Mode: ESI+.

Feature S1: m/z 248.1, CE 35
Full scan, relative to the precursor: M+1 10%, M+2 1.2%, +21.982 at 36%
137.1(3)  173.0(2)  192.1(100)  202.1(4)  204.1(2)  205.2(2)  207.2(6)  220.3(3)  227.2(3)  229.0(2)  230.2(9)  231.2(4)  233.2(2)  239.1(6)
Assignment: Tentative composition C10H18NO6+. The call may need more than this one scan. Elutes at 21.0 min.

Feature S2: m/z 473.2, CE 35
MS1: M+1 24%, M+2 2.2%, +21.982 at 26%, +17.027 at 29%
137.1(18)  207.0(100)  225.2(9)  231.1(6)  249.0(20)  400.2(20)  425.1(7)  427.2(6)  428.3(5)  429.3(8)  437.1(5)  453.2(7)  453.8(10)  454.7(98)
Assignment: Tentative composition C22H33O11+. The call may need more than this one scan. Elutes at 21.1 min.

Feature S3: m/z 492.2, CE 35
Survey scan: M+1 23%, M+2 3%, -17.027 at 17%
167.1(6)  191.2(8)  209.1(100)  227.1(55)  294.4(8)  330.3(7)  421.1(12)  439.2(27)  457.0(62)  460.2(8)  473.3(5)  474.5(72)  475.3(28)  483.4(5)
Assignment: Tentative composition C22H38NO11+. The call may need more than this one scan. Elutes at 21.1 min.

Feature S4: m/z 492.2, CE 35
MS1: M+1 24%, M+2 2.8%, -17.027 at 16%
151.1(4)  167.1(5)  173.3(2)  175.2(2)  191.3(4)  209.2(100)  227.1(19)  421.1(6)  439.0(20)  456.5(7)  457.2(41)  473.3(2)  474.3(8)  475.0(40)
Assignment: Tentative composition C22H38NO11+. The call may need more than this one scan. Elutes at 21.1 min.

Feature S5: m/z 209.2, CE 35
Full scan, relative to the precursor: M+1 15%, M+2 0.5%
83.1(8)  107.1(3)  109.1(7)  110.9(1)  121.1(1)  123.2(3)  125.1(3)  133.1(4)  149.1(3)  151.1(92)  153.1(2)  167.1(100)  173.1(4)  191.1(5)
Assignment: Tentative composition C13H21O2+. The call may need more than this one scan. Elutes at 21.1 min.

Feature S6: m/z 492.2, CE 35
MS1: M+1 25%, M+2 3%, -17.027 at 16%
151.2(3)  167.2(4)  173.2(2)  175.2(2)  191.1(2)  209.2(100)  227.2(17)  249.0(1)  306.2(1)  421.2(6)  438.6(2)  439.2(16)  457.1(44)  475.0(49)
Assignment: Tentative composition C22H38NO11+. The call may need more than this one scan. Elutes at 21.1 min.

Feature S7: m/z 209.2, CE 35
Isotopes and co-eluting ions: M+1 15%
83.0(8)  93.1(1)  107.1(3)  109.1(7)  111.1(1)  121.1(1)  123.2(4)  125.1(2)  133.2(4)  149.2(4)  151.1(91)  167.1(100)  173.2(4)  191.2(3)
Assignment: Tentative composition C13H21O2+. The call may need more than this one scan. Elutes at 21.1 min.

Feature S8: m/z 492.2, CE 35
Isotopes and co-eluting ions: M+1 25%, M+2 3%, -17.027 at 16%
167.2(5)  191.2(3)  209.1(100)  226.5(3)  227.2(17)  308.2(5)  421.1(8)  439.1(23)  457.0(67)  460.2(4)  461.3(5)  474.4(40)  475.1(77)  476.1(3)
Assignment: Tentative composition C22H38NO11+. The call may need more than this one scan. Elutes at 21.1 min.

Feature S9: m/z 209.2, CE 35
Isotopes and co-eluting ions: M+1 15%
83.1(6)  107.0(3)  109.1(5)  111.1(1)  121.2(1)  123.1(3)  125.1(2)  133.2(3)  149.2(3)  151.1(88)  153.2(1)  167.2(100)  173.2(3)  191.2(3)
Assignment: Tentative composition C13H21O2+. The call may need more than this one scan. Elutes at 21.2 min.

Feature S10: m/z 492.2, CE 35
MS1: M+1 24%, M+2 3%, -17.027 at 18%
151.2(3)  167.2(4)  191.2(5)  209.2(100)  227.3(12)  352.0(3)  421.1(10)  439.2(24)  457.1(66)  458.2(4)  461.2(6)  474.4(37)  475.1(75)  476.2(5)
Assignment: Tentative composition C22H38NO11+. The call may need more than this one scan. Elutes at 21.2 min.

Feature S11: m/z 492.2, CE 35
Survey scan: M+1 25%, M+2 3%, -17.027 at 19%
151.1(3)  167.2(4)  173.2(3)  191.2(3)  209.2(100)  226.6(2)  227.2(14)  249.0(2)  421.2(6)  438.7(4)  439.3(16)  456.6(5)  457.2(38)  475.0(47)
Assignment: Tentative composition C22H38NO11+. The call may need more than this one scan. Elutes at 21.2 min.

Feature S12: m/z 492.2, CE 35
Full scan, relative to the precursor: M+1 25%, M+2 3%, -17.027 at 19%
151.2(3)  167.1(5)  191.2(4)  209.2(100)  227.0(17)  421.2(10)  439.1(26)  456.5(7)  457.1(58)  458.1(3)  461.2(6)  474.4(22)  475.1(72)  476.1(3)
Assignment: Tentative composition C22H38NO11+. The call may need more than this one scan. Elutes at 21.2 min.

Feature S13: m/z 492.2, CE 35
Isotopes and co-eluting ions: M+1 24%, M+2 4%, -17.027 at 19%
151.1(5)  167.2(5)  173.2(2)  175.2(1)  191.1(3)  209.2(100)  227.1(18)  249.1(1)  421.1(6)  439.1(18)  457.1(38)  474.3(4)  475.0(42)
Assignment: Tentative composition C22H38NO11+. The call may need more than this one scan. Elutes at 21.2 min.

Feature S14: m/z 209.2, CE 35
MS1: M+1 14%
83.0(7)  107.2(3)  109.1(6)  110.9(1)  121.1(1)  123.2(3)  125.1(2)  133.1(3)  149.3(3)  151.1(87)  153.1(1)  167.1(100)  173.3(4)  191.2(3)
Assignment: Tentative composition C13H21O2+. The call may need more than this one scan. Elutes at 21.2 min.

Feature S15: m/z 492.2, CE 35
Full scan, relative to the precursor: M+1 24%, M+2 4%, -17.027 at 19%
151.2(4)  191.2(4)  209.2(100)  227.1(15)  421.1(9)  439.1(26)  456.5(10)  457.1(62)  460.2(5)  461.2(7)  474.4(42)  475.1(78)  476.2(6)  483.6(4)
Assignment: Tentative composition C22H38NO11+. The call may need more than this one scan. Elutes at 21.2 min.

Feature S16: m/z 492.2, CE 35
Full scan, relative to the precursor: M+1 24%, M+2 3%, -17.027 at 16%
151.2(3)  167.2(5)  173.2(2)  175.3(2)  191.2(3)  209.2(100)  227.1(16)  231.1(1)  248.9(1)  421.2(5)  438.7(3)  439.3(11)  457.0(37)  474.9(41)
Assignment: Tentative composition C22H38NO11+. The call may need more than this one scan. Elutes at 21.3 min.

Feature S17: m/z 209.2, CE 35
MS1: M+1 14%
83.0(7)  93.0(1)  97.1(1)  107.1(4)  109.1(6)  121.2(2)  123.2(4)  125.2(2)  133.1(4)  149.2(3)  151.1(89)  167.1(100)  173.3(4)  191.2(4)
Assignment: Tentative composition C13H21O2+. The call may need more than this one scan. Elutes at 21.3 min.

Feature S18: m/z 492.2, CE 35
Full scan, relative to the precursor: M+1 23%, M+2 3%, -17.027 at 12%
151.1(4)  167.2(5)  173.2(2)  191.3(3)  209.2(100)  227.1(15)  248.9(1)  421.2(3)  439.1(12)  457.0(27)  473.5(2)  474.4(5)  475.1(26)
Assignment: Tentative composition C22H38NO11+. The call may need more than this one scan. Elutes at 21.3 min.

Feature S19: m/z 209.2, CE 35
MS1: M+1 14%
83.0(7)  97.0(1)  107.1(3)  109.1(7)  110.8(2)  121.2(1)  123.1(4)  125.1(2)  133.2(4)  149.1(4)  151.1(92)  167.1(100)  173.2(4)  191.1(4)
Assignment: Tentative composition C13H21O2+. The call may need more than this one scan. Elutes at 21.3 min.

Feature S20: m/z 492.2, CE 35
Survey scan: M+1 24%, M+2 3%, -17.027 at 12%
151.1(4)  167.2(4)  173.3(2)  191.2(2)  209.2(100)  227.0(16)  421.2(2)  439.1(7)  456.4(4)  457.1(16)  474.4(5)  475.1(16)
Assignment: Tentative composition C22H38NO11+. The call may need more than this one scan. Elutes at 21.3 min.

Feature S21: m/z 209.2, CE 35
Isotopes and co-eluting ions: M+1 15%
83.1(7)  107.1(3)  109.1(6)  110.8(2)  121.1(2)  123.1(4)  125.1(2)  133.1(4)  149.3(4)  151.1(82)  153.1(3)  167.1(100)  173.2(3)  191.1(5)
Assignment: Tentative composition C13H21O2+. The call may need more than this one scan. Elutes at 21.3 min.

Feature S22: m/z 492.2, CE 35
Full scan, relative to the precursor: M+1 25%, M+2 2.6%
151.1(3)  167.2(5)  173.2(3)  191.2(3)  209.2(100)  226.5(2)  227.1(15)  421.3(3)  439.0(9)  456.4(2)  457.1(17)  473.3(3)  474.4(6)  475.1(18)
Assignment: Tentative composition C22H38NO11+. The call may need more than this one scan. Elutes at 21.3 min.

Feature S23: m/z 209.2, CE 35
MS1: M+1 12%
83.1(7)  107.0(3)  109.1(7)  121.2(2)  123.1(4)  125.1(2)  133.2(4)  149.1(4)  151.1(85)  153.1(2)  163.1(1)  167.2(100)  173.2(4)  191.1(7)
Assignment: Tentative composition C13H21O2+. The call may need more than this one scan. Elutes at 21.3 min.

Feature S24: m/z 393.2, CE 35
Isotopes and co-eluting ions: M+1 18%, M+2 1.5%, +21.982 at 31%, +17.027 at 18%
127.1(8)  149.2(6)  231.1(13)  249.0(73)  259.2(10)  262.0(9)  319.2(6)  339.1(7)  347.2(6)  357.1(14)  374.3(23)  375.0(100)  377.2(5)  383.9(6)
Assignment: Tentative composition C16H26N4NaO6+. The call may need more than this one scan. Elutes at 21.3 min.

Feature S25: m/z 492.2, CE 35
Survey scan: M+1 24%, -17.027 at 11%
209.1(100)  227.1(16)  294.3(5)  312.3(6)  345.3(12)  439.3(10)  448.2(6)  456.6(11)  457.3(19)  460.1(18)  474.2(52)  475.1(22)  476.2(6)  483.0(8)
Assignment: Tentative composition C22H38NO11+. The call may need more than this one scan. Elutes at 21.4 min.

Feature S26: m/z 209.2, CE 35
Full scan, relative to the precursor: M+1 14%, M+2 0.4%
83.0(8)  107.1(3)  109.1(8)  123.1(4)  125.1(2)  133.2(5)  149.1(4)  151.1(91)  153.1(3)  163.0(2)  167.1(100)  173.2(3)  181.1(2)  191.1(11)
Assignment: Tentative composition C13H21O2+. The call may need more than this one scan. Elutes at 21.4 min.

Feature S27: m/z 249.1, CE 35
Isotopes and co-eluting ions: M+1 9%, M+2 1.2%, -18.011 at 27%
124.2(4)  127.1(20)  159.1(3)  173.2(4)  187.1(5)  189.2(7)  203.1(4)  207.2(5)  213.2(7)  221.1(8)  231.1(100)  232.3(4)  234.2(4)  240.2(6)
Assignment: Tentative composition C9H13O8+. The call may need more than this one scan. Elutes at 21.4 min.

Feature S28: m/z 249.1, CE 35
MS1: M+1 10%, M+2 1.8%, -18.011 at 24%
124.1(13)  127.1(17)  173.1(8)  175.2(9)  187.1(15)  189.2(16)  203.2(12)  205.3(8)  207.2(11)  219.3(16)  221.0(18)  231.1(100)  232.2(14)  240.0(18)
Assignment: Tentative composition C9H13O8+. The call may need more than this one scan. Elutes at 21.5 min.

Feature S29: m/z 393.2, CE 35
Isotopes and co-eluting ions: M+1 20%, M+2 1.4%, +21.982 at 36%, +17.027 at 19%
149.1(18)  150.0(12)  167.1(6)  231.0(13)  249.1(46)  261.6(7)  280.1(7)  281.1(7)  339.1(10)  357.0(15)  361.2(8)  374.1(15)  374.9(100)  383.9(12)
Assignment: Tentative composition C16H26N4NaO6+. The call may need more than this one scan. Elutes at 21.5 min.

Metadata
Listed for the study as a whole: Medicago truncatula, blank sample
MS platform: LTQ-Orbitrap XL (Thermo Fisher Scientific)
Run details: tissue: shoot; organism: Medicago truncatula; treatment: 34S-labeled; cultivar: Jemalong A17
Study: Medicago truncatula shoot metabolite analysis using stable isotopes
